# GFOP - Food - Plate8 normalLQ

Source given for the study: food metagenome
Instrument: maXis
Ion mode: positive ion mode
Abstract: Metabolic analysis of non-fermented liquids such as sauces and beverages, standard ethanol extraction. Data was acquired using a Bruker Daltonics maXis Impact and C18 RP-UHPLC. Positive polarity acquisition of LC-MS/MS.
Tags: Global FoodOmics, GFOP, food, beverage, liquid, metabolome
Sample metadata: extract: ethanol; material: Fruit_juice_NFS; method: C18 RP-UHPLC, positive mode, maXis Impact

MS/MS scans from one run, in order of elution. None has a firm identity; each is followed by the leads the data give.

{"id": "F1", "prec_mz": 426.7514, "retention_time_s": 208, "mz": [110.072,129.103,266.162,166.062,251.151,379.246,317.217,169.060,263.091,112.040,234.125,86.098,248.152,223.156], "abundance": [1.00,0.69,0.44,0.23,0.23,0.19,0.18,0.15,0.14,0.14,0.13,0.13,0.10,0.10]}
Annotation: Small ions: 129.103 C6H13N2O+, 112.040 C5H6NO2+.

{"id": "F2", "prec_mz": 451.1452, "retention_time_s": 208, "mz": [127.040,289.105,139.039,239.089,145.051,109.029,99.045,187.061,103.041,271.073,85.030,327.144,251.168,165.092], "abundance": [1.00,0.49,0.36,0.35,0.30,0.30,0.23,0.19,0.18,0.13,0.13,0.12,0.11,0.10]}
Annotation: Tentative composition C18H27O13+.
Candidates for C18H26O13 [M+H]+, with the chance of each: Cc1occc(=O)c1OC1OC(CO)C(OC2OC(CO)C(O)C(O)C2O)C(O)C1O (21%); OCC1OC(OC2C(CO)OC(Oc3cccc(O)c3O)C(O)C2O)C(O)C(O)C1O (6%); none of these (73%)
Peak formulas, by exact mass: 327.144 = C16H23O7+; 187.061 = C8H11O5+; 165.092 = C10H13O2+; 145.051 = C6H9O4+; 139.039 = C7H7O3+; 127.040 = C6H7O3+; 109.029 = C6H5O2+; 99.045 = C5H7O2+; 85.030 = C4H5O2+

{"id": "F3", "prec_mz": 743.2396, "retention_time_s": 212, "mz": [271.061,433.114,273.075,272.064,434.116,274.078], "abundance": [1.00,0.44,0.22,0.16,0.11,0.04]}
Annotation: Ion C33H43O19+, likely [M+H]+ of C33H42O19; structure open. Likely class: Flavonoids.
Candidates for C33H42O19 [M+H]+, with the chance of each: CC1OC(OCC2OC(Oc3cc(O)c4c(c3)OC(c3ccc(OC5OC(CO)C(O)C(O)C5O)cc3)CC4=O)C(O)C(O)C2O)C(O)C(O)C1O (8%); CC1OC(OC2C(Oc3cc(O)c4c(c3)OC(c3ccc(O)cc3)CC4=O)OC(COC3OC(CO)C(O)C(O)C3O)C(O)C2O)C(O)C(O)C1O (in silico) (8%); CC1OC(OC2C(Oc3cc(O)c4c(c3)OC(c3ccc(O)cc3)CC4=O)OC(CO)C(O)C2O)C(O)C(O)C1OC1OC(CO)C(O)C(O)C1O (6%); CC1OC(OC2C(Oc3cc(O)c4c(c3)OC(c3ccc(OC5OC(CO)C(O)C(O)C5O)cc3)CC4=O)OC(CO)C(O)C2O)C(O)C(O)C1O (4%); none of these (74%)
Peak formulas, by exact mass: 433.114 = C21H21O10+; 271.061 = C15H11O5+

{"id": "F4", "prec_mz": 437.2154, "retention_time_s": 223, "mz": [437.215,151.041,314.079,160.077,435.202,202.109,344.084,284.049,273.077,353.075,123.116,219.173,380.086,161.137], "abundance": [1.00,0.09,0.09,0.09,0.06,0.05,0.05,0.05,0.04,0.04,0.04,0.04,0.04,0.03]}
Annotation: Composition C21H34NaO8+; not identified further. Another ion of the same compound would help confirm this.

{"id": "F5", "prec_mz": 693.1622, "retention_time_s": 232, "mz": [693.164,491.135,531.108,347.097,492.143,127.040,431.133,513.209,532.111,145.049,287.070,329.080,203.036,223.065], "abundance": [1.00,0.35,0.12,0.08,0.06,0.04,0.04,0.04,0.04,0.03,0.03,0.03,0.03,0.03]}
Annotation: Mass differences fit C6H10O5 to 531.108. Small ions: 127.040 C6H7O3+.

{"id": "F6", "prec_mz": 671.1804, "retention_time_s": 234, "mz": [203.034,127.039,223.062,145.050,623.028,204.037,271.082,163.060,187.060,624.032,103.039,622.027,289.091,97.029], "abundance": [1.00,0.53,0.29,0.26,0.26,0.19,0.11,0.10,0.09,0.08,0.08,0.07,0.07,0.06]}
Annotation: Small ions: 103.039 C4H7O3+, 97.029 C5H5O2+.

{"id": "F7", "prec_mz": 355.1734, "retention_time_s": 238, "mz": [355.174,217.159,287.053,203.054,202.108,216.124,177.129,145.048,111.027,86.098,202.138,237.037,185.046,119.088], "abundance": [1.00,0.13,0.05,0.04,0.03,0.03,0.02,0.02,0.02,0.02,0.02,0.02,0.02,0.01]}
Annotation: Tentative composition C16H28NaO7+.
Peak formulas, by exact mass: 355.174 = precursor; 203.054 = C6H12NaO6+; 185.046 = C8H9O5+; 177.129 = C12H17O+; 145.048 = C4H10NaO4+

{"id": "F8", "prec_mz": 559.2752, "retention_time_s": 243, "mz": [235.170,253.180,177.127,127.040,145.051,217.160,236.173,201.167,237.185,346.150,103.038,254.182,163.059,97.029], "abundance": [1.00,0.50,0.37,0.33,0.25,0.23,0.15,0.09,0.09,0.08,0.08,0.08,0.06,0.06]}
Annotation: Ion C27H43O12+, likely [M+H]+ of C27H42O12; structure open.
Peak formulas, by exact mass: 253.180 = C15H25O3+; 237.185 = C15H25O2+; 235.170 = C15H23O2+; 217.160 = C15H21O+; 145.051 = C6H9O4+; 127.040 = C6H7O3+; 103.038 = C4H7O3+; 97.029 = C5H5O2+

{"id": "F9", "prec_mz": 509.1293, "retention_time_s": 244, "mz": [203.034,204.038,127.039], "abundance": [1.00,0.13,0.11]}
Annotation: [M+H]+ of C23H24O13; a weak lead is CC(O)(CC(=O)O)CC(=O)OCC1OC(Oc2c3ccoc3cc3oc(=O)ccc23)C(O)C(O)C1O or something close to it.
Candidates for C23H24O13 [M+H]+, with the chance of each: CC(O)(CC(=O)O)CC(=O)OCC1OC(Oc2c3ccoc3cc3oc(=O)ccc23)C(O)C(O)C1O (70%); none of these (30%)
Peak formulas, by exact mass: 203.034 = C11H7O4+; 127.039 = C6H7O3+

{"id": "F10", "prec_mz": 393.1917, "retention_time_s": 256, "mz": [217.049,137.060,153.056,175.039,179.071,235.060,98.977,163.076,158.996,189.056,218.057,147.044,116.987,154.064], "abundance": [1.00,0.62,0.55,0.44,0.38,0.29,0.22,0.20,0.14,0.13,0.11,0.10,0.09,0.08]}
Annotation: [M+H]+ of C21H28O7; a weak lead is COc1cc(CCC(O)CC(O)CCc2cc(O)c(O)c(OC)c2)ccc1O or something close to it.
Candidates for C21H28O7 [M+H]+, with the chance of each: COc1cc(CCC(O)CC(O)CCc2cc(O)c(O)c(OC)c2)ccc1O (34%); COc1ccc(CCC(O)CC(O)CCc2cc(O)c(O)c(OC)c2)cc1O (20%); 1,7-bis(4-hydroxy-3-methoxyphenyl)heptane-2,3,5-triol, COc1cc(CCC(O)CC(O)C(O)Cc2ccc(O)c(OC)c2)ccc1O (8%); none of these (38%)
Peak formulas, by exact mass: 235.060 = C12H11O5+; 217.049 = C12H9O4+; 189.056 = C11H9O3+; 179.071 = C10H11O3+; 175.039 = C10H7O3+; 163.076 = C10H11O2+; 147.044 = C9H7O2+; 137.060 = C8H9O2+

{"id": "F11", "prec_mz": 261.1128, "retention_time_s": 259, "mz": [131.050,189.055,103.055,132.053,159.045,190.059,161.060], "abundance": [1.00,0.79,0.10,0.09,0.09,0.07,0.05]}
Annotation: [M+H]+ of C15H16O4; a weak lead is Isomeranzin, COc1ccc2ccc(=O)oc2c1CC(=O)C(C)C or something close to it. Likely class: Coumarins and derivatives.
Candidates, with the chance of each: Meranzin, COc1ccc2ccc(=O)oc2c1CC(O)C(C)(C)O as [M+H-H2O]+ (13%); Isomeranzin, COc1ccc2ccc(=O)oc2c1CC(=O)C(C)C as [M+H]+ (9%); Meranzin, COc1ccc2ccc(=O)oc2c1CC1OC1(C)C as [M+H]+ (8%); none of these (70%)
Peak formulas, by exact mass: 189.055 = C11H9O3+ (C4H8O lost); 161.060 = C10H9O2+; 159.045 = C10H7O2+; 131.050 = C9H7O+; 103.055 = C8H7+

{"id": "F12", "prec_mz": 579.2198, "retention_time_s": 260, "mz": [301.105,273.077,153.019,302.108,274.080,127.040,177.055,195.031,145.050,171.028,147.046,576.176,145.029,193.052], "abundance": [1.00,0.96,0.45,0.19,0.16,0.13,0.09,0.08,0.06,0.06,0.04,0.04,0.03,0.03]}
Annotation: Tentative composition C30H36NaO10+.
Peak formulas, by exact mass: 301.105 = C15H18NaO5+; 273.077 = C15H13O5+; 177.055 = C10H9O3+; 171.028 = C5H8NaO5+; 153.019 = C7H5O4+; 145.050 = C6H9O4+; 127.040 = C6H7O3+

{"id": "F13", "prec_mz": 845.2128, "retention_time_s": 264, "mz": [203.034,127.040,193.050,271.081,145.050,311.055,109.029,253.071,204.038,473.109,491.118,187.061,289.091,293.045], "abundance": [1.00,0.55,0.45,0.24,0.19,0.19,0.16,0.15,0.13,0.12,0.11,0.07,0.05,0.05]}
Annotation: Small ions: 127.040 C6H7O3+, 109.029 C6H5O2+.

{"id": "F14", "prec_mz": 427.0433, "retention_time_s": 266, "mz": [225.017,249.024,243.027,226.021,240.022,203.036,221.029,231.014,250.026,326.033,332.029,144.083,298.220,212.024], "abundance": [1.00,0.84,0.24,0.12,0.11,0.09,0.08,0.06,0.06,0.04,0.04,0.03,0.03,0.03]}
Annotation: Composition C22H12NaO8+; not identified further. Another ion of the same compound would help confirm this.

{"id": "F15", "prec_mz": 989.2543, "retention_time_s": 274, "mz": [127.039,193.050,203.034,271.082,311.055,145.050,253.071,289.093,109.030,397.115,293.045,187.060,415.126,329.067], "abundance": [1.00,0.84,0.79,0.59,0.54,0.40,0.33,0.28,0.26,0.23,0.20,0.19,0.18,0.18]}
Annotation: Small ions: 109.030 C6H5O2+.

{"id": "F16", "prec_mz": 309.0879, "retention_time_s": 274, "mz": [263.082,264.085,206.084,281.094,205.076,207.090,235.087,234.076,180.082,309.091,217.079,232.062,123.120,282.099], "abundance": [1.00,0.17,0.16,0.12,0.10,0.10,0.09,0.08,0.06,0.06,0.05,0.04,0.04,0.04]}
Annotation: [M+H]+ of C17H12N2O4, probably Flazin, O=C(O)c1cc2c([nH]c3ccccc32)c(-c2ccc(CO)o2)n1. Likely class: Harmala alkaloids.
Candidates for C17H12N2O4 [M+H]+, with the chance of each: Flazin, O=C(O)c1cc2c([nH]c3ccccc32)c(-c2ccc(CO)o2)n1 (81%); none of these (19%)
Peak formulas, by exact mass: 309.091 = precursor; 281.094 = C16H13N2O3+ (CO lost); 263.082 = C16H11N2O2+ (CH2O2 lost); 235.087 = C15H11N2O+ (C2H2O3 lost); 232.062 = C12H10NO4+ (C5H3N lost); 206.084 = C14H10N2+•; 205.076 = C14H9N2+; 180.082 = C13H10N+

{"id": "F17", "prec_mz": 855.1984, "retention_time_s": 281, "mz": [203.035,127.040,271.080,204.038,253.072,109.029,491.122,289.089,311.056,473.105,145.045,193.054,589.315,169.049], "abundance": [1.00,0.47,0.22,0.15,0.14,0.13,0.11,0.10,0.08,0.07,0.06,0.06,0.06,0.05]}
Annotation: Small ions: 127.040 C6H7O3+, 109.029 C6H5O2+.

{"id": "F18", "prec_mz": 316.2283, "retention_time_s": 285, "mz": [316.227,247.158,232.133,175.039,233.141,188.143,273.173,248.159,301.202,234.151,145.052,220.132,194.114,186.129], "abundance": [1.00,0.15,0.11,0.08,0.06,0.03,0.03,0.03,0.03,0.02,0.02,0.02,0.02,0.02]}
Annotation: Tentative composition C20H30NO2+. A better scan would help confirm this.

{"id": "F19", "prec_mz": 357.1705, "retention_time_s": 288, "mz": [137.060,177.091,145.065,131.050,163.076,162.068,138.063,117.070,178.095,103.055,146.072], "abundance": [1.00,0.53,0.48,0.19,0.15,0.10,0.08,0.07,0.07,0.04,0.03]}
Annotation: [M+H-H2O]+ of C21H26O6, probably Hexahydrocurcumin, COc1cc(CCC(=O)CC(O)CCc2ccc(O)c(OC)c2)ccc1O.
Candidates, with the chance of each: Hexahydrocurcumin, COc1cc(CCC(=O)CC(O)CCc2ccc(O)c(OC)c2)ccc1O as [M+H-H2O]+ (72%); Gingerenone A, COc1cc(CCC=CC(=O)CCc2ccc(O)c(OC)c2)ccc1O as [M+H]+ (4%); none of these (24%)
Peak formulas, by exact mass: 177.091 = C11H13O2+; 163.076 = C10H11O2+; 145.065 = C10H9O+; 137.060 = C8H9O2+ (piece *Cc1ccc(O)c(OC)c1); 131.050 = C9H7O+; 117.070 = C9H9+; 103.055 = C8H7+

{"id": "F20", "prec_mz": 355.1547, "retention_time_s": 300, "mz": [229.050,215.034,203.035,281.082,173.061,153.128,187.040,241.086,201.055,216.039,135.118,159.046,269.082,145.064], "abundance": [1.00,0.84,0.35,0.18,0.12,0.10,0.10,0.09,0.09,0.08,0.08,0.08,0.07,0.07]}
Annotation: Ion C21H23O5+, likely [M+H]+ of C21H22O5; structure open.
Peak formulas, by exact mass: 281.082 = C17H13O4+ (C4H10O lost); 269.082 = C16H13O4+ (C5H10O lost); 241.086 = C15H13O3+; 229.050 = C13H9O4+; 215.034 = C12H7O4+; 203.035 = C11H7O4+; 201.055 = C12H9O3+; 187.040 = C11H7O3+; 173.061 = C11H9O2+; 159.046 = C10H7O2+; 153.128 = C10H17O+; 135.118 = C10H15+

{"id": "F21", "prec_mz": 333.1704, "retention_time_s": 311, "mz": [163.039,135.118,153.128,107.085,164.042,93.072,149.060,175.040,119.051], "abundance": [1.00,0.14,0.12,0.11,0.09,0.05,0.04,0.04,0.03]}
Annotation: Tentatively Marmin, CC(=CCOc1ccc2ccc(=O)oc2c1)CCC(O)C(C)(C)O (C19H24O5, [M+H]+).
Candidates for C19H24O5 [M+H]+, with the chance of each: Marmin, CC(=CCOc1ccc2ccc(=O)oc2c1)CCC(O)C(C)(C)O (62%); none of these (38%)
Peak formulas, by exact mass: 163.039 = C9H7O3+; 153.128 = C10H17O+; 149.060 = C9H9O2+; 135.118 = C10H15+; 107.085 = C8H11+

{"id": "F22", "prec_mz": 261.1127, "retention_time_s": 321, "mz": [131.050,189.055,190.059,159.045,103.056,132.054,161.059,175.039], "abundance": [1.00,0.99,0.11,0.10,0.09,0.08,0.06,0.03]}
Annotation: [M+H]+ of C15H16O4; a weak lead is Isomeranzin, COc1ccc2ccc(=O)oc2c1CC(=O)C(C)C or something close to it.
Candidates, with the chance of each: Meranzin, COc1ccc2ccc(=O)oc2c1CC(O)C(C)(C)O as [M+H-H2O]+ (13%); Isomeranzin, COc1ccc2ccc(=O)oc2c1CC(=O)C(C)C as [M+H]+ (9%); Meranzin, COc1ccc2ccc(=O)oc2c1CC1OC1(C)C as [M+H]+ (8%); none of these (70%)
Peak formulas, by exact mass: 189.055 = C11H9O3+ (C4H8O lost); 159.045 = C10H7O2+; 131.050 = C9H7O+; 103.056 = C8H7+

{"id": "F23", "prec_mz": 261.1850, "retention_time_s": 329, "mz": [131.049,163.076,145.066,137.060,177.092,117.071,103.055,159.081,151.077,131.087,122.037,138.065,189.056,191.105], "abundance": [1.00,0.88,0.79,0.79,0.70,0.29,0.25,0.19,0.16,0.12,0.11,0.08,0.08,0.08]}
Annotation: [M+H-H2O]+ of C17H26O3; a weak lead is Paradol, CCCCCCCC(=O)CCc1ccc(O)c(OC)c1 or something close to it.
Candidates for C17H26O3 [M+H-H2O]+, with the chance of each: Paradol, CCCCCCCC(=O)CCc1ccc(O)c(OC)c1 (39%); none of these (61%)
Peak formulas, by exact mass: 177.092 = C11H13O2+ (C6H12 lost); 163.076 = C10H11O2+ (C7H14 lost); 159.081 = C11H11O+; 151.077 = C9H11O2+; 145.066 = C10H9O+; 137.060 = C8H9O2+; 131.087 = C10H11+; 131.049 = C9H7O+; 122.037 = C7H6O2+•; 103.055 = C8H7+

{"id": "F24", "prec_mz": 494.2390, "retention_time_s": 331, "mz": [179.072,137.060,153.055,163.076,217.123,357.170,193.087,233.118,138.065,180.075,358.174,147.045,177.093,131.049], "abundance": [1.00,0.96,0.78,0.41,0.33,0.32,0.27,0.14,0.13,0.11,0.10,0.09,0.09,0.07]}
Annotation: [M+NH4]+ of C25H32O9; a weak lead is COc1cc(CCC(CC(CCc2cc(O)c(O)c(OC)c2)OC(C)=O)OC(C)=O)ccc1O or something close to it.
Candidates for C25H32O9 [M+NH4]+, with the chance of each: COc1cc(CCC(CC(CCc2cc(O)c(O)c(OC)c2)OC(C)=O)OC(C)=O)ccc1O (39%); none of these (61%)
Peak formulas, by exact mass: 357.170 = C21H25O5+; 233.118 = C14H17O3+; 217.123 = C14H17O2+; 193.087 = C11H13O3+; 179.072 = C10H11O3+; 163.076 = C10H11O2+; 153.055 = C8H9O3+; 147.045 = C9H7O2+; 137.060 = C8H9O2+; 131.049 = C9H7O+

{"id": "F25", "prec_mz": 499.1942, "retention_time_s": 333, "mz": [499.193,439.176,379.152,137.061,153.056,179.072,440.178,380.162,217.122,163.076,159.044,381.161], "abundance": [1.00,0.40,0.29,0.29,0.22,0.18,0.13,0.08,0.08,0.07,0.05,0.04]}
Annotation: Tentatively COc1cc(CCC(CC(CCc2cc(O)c(O)c(OC)c2)OC(C)=O)OC(C)=O)ccc1O (C25H32O9, [M+Na]+). Likely class: Diarylheptanoids.
Candidates for C25H32O9 [M+Na]+, with the chance of each: COc1cc(CCC(CC(CCc2cc(O)c(O)c(OC)c2)OC(C)=O)OC(C)=O)ccc1O (55%); none of these (45%)
Peak formulas, by exact mass: 499.193 = precursor; 379.152 = C21H24NaO5+; 179.072 = C10H11O3+; 163.076 = C10H11O2+; 153.056 = C8H9O3+; 137.061 = C8H9O2+

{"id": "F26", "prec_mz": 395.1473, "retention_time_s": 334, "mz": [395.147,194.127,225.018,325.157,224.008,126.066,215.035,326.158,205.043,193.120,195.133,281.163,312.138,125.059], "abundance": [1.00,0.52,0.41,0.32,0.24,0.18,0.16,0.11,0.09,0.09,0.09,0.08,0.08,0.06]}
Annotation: Composition C21H24NaO6+; not identified further. Another ion of the same compound would help confirm this.

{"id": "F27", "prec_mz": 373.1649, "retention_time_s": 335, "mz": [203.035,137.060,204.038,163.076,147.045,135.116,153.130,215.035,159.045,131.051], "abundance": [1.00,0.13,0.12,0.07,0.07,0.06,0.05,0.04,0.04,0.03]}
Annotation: [M+H]+ of C21H24O6, probably 6',7'-Dihydroxybergamottin, CC(=CCOc1c2ccoc2cc2oc(=O)ccc12)CCC(O)C(C)(C)O.
Candidates for C21H24O6 [M+H]+, with the chance of each: 6',7'-Dihydroxybergamottin, CC(=CCOc1c2ccoc2cc2oc(=O)ccc12)CCC(O)C(C)(C)O (71%); CC(=CCOc1c2occc2cc2ccc(=O)oc12)CCC(O)C(C)(C)O (3%); CC(=CCOc1cc(=O)oc2cc3occc3cc12)CCC(O)C(C)(C)O (3%); none of these (23%)
Peak formulas, by exact mass: 215.035 = C12H7O4+ (piece *COc1c2ccoc2cc2oc(=O)ccc12); 203.035 = C11H7O4+ (piece *Oc1c2ccoc2cc2oc(=O)ccc12); 163.076 = C10H11O2+; 147.045 = C9H7O2+; 137.060 = C8H9O2+

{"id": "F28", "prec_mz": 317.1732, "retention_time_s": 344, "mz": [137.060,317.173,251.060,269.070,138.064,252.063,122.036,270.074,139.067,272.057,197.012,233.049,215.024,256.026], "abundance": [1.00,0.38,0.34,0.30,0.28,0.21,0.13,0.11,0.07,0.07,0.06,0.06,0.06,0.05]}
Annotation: Composition C17H26NaO4+; not identified further. Another ion of the same compound would help confirm this.

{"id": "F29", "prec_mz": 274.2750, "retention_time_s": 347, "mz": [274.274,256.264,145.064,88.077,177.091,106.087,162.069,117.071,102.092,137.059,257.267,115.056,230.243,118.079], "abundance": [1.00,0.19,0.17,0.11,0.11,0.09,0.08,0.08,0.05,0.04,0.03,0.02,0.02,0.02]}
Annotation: Composition C16H36NO2+; not identified further.
